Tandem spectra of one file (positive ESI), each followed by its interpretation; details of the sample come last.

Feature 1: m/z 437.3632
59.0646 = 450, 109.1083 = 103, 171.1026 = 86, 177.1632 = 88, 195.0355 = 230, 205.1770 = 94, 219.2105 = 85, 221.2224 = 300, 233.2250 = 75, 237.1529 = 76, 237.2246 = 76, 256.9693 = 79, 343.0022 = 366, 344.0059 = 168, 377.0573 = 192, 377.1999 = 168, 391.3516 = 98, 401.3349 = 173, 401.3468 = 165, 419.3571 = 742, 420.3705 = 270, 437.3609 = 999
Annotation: Tentative composition C27H49O4+. This scan alone may not settle the call. RT 3.6 min.

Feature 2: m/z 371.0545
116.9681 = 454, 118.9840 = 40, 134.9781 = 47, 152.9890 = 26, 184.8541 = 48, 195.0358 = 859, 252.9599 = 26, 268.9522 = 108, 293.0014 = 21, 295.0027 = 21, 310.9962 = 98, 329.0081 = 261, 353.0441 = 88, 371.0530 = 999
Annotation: Reads as metal adduct ion. (p = 0.78). RT 3.4 min.

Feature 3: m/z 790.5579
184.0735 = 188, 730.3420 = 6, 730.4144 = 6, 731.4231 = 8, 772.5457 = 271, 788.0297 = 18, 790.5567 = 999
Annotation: Tentative composition C42H81NO10P+. Class: Glycerophospholipids. (p = 0.56). RT 3.5 min.
Annotated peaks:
  184.0735 C5H15NO4P+
  772.5457 C42H79NO9P+ (H2O lost)
  790.5567 precursor

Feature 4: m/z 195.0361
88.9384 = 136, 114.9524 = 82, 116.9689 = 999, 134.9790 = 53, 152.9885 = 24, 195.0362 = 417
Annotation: Reads as inorganic or metal-containing ion. (p = 0.80). RT 3.2 min.

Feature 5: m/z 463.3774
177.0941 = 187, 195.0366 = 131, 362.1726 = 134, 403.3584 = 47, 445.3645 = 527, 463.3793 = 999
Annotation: Tentative composition C29H51O4+. RT 3.5 min.

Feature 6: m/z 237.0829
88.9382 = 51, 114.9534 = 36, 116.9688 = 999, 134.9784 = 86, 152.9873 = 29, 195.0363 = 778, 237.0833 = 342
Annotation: Reads as calcium adduct ion (CaC8H21O3S+). (p = 0.93). RT 3.4 min.

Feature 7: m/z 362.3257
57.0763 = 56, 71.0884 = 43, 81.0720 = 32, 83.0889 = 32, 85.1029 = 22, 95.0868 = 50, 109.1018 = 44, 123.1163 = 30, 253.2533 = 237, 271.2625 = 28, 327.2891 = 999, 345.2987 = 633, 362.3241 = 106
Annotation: Probably MG 17:0, C20H40O4, as [M+NH4]+. (p = 0.83). RT 3.2 min.
Annotated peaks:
  109.1018 C8H13+
  253.2533 C17H33O+ (C3H11NO3 lost)
  327.2891 C20H39O3+ (H2O + NH3 lost)
  345.2987 C20H41O4+ (NH3 lost)
  362.3241 precursor

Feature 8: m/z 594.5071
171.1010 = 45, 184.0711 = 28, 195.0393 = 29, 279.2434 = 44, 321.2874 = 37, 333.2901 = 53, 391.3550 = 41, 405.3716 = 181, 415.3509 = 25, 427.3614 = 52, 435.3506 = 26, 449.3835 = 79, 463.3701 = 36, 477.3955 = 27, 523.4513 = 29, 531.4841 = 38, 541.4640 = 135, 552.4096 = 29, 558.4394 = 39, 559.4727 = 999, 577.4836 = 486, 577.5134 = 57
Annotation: Likely formula C36H64O5 ([M+NH4]+, ion C36H68NO5+). (p = 0.84). RT 3.4 min.
Annotated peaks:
  171.1010 C9H15O3+
  405.3716 C27H49O2+ (C9H19NO3 lost)
  541.4640 C36H61O3+ (2 H2O + NH3 lost)
  559.4727 C36H63O4+ (H2O + NH3 lost)
  577.4836 C36H65O5+ (NH3 lost)

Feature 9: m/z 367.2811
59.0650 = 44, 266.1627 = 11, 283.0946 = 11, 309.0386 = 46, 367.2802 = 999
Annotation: Tentative composition C20H40NaO4+. This ion alone may not settle the call. RT 3.3 min.

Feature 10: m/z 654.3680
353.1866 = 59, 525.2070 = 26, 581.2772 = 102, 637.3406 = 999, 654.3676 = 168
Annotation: Formula: undetermined. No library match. RT 3.4 min.

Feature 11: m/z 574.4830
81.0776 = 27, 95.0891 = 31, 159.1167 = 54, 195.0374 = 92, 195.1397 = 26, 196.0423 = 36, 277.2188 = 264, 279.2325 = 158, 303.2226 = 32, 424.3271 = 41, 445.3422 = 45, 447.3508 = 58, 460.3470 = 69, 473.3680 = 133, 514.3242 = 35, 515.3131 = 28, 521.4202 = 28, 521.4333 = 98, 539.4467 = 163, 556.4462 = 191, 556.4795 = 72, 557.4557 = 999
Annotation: Neutral losses: H2O + NH3 to 539.4467. Fragments with one fitting formula: 159.1167 C12H15+. Formula: undetermined. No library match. RT 3.5 min.

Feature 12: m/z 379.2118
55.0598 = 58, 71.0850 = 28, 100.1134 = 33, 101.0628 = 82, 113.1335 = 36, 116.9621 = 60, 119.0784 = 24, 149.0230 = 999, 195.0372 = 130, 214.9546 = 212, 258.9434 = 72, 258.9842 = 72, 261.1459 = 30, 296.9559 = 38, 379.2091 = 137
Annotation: Tentative composition C21H31O6+. Class: Benzene and substituted derivatives. (p = 0.59). RT 3.5 min.
Annotated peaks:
  149.0230 C8H5O3+
  379.2091 precursor

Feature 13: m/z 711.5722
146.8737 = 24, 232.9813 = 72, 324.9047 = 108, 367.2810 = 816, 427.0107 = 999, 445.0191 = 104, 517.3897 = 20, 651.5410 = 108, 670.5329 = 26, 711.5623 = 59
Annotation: Tentative composition C40H80NaO8+. RT 3.3 min.

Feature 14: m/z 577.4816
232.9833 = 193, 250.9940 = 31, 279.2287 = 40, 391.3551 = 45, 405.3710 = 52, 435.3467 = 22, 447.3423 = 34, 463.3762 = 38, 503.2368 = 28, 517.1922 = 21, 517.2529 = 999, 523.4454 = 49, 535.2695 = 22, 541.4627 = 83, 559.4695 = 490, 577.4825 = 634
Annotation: Tentative composition C36H65O5+. This spectrum alone may not be enough to confirm it. Some main peaks are unassigned, so the spectrum may be mixed. RT 3.3 min.

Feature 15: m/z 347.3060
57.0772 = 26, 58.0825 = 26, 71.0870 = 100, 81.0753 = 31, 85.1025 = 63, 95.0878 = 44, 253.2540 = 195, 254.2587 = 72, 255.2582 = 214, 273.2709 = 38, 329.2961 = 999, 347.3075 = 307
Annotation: Tentative composition C20H41O4+. What was isolated is the M+2 isotope of that ion. RT 3.2 min.

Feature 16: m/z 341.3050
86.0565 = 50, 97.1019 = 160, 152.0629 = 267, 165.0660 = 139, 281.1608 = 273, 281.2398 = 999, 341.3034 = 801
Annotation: Tentative composition C21H41O3+. This ion alone may not settle the call. RT 3.7 min.

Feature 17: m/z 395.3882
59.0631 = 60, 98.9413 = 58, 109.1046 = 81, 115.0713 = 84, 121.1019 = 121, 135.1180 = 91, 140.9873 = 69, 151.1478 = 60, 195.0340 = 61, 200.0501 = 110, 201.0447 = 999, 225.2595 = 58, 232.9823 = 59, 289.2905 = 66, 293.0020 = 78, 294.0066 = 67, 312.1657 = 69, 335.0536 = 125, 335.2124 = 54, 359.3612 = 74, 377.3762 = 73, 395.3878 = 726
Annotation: Tentative composition C26H51O2+. This spectrum alone may not be enough to confirm it. RT 3.8 min.

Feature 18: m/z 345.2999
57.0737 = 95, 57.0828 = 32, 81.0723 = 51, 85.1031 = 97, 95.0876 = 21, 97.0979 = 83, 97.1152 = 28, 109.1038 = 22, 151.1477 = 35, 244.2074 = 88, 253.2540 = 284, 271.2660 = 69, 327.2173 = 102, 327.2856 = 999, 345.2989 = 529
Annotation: Tentative composition C20H41O4+. This scan alone may not settle the call. RT 3.3 min.

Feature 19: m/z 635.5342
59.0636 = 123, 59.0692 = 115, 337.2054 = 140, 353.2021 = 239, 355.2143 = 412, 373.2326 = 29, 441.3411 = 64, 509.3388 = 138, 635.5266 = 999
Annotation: Tentative composition C38H71N2O5+. This ion alone may not settle the call. RT 3.4 min.

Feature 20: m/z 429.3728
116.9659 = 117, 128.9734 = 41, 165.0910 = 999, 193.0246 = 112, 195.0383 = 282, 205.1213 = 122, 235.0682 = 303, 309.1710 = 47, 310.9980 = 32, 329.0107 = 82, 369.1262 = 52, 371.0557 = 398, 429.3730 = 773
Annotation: Ion formula C29H49O2+; adduct and structure open. This scan alone may not settle the call. RT 3.7 min.

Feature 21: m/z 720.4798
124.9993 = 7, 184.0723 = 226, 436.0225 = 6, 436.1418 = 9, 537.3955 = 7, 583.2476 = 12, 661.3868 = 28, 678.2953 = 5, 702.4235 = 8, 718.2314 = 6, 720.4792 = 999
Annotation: Tentative composition C37H71NO10P+. Class: Glycerophospholipids. (p = 0.83). RT 3.2 min.
Annotated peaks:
  184.0723 C9H12O4+•
  720.4792 precursor

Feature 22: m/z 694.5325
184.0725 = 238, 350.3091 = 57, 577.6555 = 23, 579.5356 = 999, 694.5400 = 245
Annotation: Tentative composition C37H77NO8P+. RT 3.2 min.

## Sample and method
Organism listed for the study: Homo sapiens/Rattus norvegicus
Method: QTOF positive mode
Study: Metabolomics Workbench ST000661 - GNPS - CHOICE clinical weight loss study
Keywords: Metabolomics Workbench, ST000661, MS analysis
